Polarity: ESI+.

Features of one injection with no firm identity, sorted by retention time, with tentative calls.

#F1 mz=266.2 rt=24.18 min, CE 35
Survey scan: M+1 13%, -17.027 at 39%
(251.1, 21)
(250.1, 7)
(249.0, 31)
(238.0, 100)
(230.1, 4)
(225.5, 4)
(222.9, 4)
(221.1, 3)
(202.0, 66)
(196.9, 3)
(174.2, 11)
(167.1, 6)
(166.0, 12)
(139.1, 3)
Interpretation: Tentative composition C13H32NO4+. The call may need more than this one scan.

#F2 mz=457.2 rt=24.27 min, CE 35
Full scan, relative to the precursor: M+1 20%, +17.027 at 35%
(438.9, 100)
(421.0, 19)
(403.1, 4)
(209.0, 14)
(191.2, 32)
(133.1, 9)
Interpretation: Tentative composition C22H33O10+. The call may need more than this one scan.

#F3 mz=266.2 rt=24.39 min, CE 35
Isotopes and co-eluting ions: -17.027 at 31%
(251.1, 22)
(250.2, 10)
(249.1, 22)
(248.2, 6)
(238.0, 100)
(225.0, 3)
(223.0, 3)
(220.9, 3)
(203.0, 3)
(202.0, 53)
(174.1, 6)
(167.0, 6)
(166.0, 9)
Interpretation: Tentative composition C13H32NO4+. The call may need more than this one scan.

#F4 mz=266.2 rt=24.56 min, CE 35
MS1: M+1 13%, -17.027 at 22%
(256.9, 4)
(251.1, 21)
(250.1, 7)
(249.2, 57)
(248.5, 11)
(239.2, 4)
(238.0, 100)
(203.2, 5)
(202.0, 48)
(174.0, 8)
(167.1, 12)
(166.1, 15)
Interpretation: Tentative composition C13H32NO4+. The call may need more than this one scan.

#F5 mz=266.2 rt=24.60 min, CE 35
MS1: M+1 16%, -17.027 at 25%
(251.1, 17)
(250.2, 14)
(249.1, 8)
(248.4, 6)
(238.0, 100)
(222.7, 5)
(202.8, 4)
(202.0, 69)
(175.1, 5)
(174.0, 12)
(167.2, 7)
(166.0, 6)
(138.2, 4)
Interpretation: Tentative composition C13H32NO4+. The call may need more than this one scan.

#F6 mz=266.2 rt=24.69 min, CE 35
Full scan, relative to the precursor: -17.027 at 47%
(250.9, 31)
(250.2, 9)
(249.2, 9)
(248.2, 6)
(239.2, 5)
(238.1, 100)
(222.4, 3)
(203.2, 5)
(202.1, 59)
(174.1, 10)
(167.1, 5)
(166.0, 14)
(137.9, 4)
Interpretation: Tentative composition C13H32NO4+. The call may need more than this one scan.

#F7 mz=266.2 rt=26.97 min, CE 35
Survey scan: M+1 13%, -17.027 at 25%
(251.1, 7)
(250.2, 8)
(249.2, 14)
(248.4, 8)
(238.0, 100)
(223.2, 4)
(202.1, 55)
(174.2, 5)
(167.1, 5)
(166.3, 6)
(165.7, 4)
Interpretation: Tentative composition C13H32NO4+. The call may need more than this one scan.

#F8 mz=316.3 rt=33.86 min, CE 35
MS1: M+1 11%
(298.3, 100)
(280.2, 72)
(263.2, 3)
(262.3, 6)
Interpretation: Tentative composition C18H38NO3+. The call may need more than this one scan.

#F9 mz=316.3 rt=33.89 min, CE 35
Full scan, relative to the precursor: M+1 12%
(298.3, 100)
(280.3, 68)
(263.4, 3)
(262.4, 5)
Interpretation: Tentative composition C18H38NO3+. The call may need more than this one scan. Confidence 0.82.

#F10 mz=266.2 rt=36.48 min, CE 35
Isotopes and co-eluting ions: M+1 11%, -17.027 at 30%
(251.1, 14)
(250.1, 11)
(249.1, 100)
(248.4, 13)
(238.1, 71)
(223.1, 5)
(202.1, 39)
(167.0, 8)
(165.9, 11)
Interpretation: Tentative composition C13H32NO4+. The call may need more than this one scan.

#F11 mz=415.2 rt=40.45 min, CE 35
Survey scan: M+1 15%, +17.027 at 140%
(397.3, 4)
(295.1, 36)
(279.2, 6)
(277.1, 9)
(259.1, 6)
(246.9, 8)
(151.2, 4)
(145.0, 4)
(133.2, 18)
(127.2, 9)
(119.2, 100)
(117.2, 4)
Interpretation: Tentative composition C24H31O6+. The call may need more than this one scan.

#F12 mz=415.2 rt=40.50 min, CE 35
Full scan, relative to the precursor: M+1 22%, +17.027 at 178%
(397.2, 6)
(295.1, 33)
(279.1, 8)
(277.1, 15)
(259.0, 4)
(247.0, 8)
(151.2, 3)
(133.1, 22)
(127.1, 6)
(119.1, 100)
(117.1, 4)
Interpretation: Tentative composition C24H31O6+. The call may need more than this one scan.

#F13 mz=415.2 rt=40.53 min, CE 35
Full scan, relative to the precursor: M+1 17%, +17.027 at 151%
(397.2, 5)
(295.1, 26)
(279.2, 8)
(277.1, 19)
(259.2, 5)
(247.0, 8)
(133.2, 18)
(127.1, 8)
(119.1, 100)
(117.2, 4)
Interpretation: Tentative composition C24H31O6+. The call may need more than this one scan.

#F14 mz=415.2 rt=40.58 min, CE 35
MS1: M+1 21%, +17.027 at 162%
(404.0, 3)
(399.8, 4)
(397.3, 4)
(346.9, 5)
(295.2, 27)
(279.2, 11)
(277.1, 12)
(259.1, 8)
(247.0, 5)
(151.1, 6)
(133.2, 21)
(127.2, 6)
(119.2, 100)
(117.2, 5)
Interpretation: Tentative composition C24H31O6+. The call may need more than this one scan.

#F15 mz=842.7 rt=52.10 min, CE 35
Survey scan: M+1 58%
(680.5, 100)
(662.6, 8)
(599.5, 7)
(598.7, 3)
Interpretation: Tentative composition C48H92NO10+. The call may need more than this one scan. Confidence 0.53.
